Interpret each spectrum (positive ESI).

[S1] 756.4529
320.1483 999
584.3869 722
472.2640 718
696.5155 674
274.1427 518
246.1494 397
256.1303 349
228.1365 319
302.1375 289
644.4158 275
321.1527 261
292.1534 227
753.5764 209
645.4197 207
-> Formula candidates: C39H66NO13+ (score 0.12, explains 81%). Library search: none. Retention 8.7 min.

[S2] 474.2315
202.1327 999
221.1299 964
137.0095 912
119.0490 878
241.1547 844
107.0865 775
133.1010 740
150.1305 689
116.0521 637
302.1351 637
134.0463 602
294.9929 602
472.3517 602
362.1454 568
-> Losses from the precursor: C12H20O10 to 150.1305. By mass alone: 107.0865 C8H11+. No confident formula. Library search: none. Retention 6.9 min.

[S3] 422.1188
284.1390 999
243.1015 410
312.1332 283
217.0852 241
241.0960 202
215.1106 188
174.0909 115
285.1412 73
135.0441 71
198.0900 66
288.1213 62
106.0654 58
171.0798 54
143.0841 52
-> Formula candidates: C19H24N3O4S2+ (score 0.14, explains 100%). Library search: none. Retention 5.0 min.

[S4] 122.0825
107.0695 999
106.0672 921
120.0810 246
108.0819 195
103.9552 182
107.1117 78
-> No confident formula. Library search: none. Retention 8.3 min.

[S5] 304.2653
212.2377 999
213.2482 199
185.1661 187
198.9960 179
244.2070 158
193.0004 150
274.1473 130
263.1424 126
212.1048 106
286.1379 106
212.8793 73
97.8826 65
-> Formula candidates: C20H34NO+ (score 0.30, explains 37%). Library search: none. Retention 9.1 min.

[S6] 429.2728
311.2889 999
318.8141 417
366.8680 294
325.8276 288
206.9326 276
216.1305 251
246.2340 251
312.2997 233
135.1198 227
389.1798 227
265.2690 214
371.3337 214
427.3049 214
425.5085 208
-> Best ion formula, uncertain: C20H37N4O6+. The call may need more than this one scan. Retention 6.6 min.

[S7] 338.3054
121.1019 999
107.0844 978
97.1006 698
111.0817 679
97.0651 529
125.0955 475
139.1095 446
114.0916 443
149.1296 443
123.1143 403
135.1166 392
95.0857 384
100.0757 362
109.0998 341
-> Best ion formula, uncertain: C21H40NO2+. A better scan would help confirm this. Estimated probability 0.80. Retention 8.3 min.
Assigned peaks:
  95.0857 C7H11+
  97.0651 C6H9O+
  97.1006 C7H13+
  107.0844 C8H11+
  109.0998 C8H13+
  111.0817 C7H11O+
  121.1019 C9H13+
  125.0955 C8H13O+
  135.1166 C10H15+

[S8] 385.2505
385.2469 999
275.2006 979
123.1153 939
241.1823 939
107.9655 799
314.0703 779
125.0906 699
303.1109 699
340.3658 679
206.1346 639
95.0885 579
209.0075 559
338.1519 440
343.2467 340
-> Best ion formula, uncertain: C20H37N2O3S+. Retention 6.5 min.

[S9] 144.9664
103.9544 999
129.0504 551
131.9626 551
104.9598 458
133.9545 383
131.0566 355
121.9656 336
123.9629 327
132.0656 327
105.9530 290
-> Reads as inorganic or metal-containing ion. A better scan would help confirm this. Estimated probability 0.78. Retention 7.9 min.

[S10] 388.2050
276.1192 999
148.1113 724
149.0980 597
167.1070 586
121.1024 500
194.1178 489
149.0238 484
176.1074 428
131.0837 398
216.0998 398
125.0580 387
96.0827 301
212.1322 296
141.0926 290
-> By mass alone: 121.1024 C9H13+, 96.0827 C6H10N+. No confident formula. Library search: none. Retention 6.8 min.

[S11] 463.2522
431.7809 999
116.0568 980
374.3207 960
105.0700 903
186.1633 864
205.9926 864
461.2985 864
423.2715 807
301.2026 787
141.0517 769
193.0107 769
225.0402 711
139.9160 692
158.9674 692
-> Losses from the precursor: C6H10O5 to 301.2026. No confident formula. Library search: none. Retention 7.9 min.

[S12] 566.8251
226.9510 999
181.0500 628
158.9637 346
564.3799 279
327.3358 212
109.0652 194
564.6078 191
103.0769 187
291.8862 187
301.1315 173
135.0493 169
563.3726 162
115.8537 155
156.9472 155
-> No confident formula. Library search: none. Retention 9.0 min.

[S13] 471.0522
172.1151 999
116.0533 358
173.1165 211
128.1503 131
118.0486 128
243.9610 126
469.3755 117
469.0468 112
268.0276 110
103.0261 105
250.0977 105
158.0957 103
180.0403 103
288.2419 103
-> By mass alone: 118.0486 C4H8NO3+. No confident formula. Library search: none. Retention 8.7 min.

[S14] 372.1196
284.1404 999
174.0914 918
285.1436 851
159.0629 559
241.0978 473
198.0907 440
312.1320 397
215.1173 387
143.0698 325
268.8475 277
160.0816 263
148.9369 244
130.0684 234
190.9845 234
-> Formula candidates: C16H20F2N3O3S+ (score 0.32, explains 92%). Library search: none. Retention 5.0 min.

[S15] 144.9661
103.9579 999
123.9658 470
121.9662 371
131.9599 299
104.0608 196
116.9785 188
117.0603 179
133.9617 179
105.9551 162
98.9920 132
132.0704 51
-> Reads as inorganic or metal-containing ion. Estimated probability 0.80. Retention 8.2 min.

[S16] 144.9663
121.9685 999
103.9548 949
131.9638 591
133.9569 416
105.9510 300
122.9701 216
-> Reads as inorganic or metal-containing ion. Estimated probability 0.80. Retention 8.0 min.

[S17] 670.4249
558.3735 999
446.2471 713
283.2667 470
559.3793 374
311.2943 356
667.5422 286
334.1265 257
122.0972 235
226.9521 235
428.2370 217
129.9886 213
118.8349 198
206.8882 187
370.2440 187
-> Formula candidates: C32H65NO11P+ (score 0.11, explains 74%). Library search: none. Retention 8.9 min.

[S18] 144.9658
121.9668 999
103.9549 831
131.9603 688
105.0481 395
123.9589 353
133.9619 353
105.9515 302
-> Reads as inorganic or metal-containing ion. Estimated probability 0.80. Retention 8.9 min.

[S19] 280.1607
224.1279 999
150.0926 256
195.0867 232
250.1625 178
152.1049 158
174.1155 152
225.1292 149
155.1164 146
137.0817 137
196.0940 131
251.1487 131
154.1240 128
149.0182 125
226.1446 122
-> No confident formula. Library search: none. Retention 5.9 min.

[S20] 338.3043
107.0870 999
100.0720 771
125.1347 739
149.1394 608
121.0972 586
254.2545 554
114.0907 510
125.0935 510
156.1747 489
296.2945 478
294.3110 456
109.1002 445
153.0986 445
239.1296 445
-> Best ion formula, uncertain: C21H40NO2+. Much of the strong signal is not assigned to this ion. Retention 8.3 min.

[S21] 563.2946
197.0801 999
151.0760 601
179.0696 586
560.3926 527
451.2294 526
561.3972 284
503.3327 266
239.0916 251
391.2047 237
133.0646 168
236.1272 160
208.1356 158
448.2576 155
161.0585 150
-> No confident formula. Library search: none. Retention 8.0 min.

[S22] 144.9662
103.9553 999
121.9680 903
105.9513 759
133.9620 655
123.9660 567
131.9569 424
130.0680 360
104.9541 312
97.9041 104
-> Reads as inorganic or metal-containing ion. Estimated probability 0.80. Retention 8.6 min.

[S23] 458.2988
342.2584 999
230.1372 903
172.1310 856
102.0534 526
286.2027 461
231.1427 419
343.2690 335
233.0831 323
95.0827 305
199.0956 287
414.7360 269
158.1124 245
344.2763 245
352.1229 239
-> By mass alone: 102.0534 C4H8NO2+. No confident formula. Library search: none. Retention 5.9 min.

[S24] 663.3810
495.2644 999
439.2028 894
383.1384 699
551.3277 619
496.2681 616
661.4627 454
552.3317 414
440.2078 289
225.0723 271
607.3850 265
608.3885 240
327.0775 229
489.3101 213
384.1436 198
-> Best ion formula, uncertain: C36H55O11+. The call may need more than this one scan. Estimated probability 0.57. Retention 8.8 min.
Assigned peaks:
  383.1384 C18H23O9+
  439.2028 C22H31O9+
  489.3101 C25H45O9+
  495.2644 C26H39O9+
  551.3277 C30H47O9+
  607.3850 C34H55O9+ loss of C2O2

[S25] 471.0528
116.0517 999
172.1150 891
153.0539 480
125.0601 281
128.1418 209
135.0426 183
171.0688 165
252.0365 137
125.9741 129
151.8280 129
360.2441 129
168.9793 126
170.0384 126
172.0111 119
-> By mass alone: 128.1418 C8H18N+. No confident formula. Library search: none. Retention 8.1 min.

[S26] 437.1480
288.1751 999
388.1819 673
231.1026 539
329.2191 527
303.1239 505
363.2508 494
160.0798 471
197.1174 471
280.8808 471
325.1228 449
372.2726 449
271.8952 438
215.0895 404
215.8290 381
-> Best ion formula, uncertain: C25H22N2NaO4+. This ion alone may not settle the call. Much of the strong signal is not assigned to this ion. Retention 5.3 min.

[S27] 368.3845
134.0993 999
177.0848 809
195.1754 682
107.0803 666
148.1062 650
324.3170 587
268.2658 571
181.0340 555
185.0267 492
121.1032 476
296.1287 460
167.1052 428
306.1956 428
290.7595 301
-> By mass alone: 121.1032 C9H13+, 107.0803 C3H11N2O2+. No confident formula. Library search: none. Retention 6.8 min.

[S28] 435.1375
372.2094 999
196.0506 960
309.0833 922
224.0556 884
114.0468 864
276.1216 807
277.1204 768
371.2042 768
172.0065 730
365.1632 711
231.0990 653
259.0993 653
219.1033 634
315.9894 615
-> Best ion formula, uncertain: C23H24NaO7+. This ion alone may not settle the call. Retention 5.0 min.

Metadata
Acquired on: maXis
Material: natural product library compound MLS000736497
Method: Bruker maXis qTOF, positive ESI, C18 reversed phase LC-MS/MS
Run type: standard
Data set: NIH Natural Products Library
Repository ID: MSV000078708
